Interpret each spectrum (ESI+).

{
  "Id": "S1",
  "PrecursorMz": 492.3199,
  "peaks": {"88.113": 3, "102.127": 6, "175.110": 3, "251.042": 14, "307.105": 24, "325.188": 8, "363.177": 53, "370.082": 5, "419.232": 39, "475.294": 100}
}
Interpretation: Ranked ion formulas (unconfirmed): C31H40F2N3+, score 0.35. Mass differences fit NH3 to 475.294. Fragments with one fitting formula: 102.127 C6H16N+. Eluted at 102 s.

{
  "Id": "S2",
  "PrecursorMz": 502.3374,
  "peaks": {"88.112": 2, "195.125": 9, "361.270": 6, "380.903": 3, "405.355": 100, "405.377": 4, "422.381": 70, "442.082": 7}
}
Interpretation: Tentatively CCCCCCCCCCCCCCCOCCOCCOCCOCCOS(=O)(=O)O or a related isomer (C23H48O8S, [M+NH4]+). Likely class: Organic sulfuric acids and derivatives. (p = 0.59). Eluted at 102 s.
Fragment ions: 405.355 C23H49O5+ loss of H3NO3S
Chance of each structure for C23H48O8S [M+NH4]+: CCCCCCCCCCCCCCCOCCOCCOCCOCCOS(=O)(=O)O (0.59) | not listed (0.41)

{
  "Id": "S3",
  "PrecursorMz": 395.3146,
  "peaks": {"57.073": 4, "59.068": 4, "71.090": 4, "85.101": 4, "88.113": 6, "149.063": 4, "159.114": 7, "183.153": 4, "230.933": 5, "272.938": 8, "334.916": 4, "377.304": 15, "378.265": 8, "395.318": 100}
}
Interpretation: Ion formula probably C24H43O4+. Eluted at 103 s.

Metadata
Source: Homo sapiens
Run details: method: QTOF positive mode; treatment: before acute exercise; material: subcutaneous adipose tissue
Dataset: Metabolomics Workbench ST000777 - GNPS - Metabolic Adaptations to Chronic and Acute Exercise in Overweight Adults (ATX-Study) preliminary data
